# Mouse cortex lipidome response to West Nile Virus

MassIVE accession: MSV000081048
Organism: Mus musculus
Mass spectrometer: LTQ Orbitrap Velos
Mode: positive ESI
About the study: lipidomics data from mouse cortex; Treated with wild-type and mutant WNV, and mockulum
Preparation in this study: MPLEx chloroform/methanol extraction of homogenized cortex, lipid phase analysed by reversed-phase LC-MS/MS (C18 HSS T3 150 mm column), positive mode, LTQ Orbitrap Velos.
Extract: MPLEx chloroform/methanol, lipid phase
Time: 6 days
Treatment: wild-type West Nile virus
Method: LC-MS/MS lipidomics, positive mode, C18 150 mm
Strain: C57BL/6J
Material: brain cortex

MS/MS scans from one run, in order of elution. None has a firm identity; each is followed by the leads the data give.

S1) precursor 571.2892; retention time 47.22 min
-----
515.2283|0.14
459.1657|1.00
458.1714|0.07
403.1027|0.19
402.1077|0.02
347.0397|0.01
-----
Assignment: [M+Na]+ of C27H50O7P2; best candidate, uncertain: Belfosdil, CCCCOP(=O)(CC(CCOc1ccccc1)CP(=O)(OCCCC)OCCCC)OCCCC. Likely class: Organic phosphonic acids and derivatives. Confidence 0.57.
Candidates for C27H50O7P2 [M+Na]+, with the chance of each: Belfosdil, CCCCOP(=O)(CC(CCOc1ccccc1)CP(=O)(OCCCC)OCCCC)OCCCC 57%; not listed 43%
Peaks: 403.1027 C15H26NaO7P2+ (loss of C12H24); 459.1657 C19H34NaO7P2+ (loss of C8H16); 515.2283 C23H42NaO7P2+ (loss of C4H8)

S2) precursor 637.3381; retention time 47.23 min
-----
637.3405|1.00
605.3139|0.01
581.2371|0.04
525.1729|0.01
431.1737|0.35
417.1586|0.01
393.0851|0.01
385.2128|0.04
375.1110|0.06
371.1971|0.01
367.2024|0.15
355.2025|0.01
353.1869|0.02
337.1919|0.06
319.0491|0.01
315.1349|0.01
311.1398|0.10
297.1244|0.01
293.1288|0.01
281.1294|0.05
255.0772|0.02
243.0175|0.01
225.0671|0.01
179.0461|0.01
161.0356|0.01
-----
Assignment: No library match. Tentative formulas, best first: C34H55O7P2+, score 0.31.

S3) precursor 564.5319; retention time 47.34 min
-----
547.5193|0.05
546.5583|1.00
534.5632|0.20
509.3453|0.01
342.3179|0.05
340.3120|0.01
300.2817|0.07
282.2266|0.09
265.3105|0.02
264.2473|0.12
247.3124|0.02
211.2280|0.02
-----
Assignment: The ion is C36H70NO3+. A better scan would help confirm this. Much of the strong signal is not assigned to this ion.
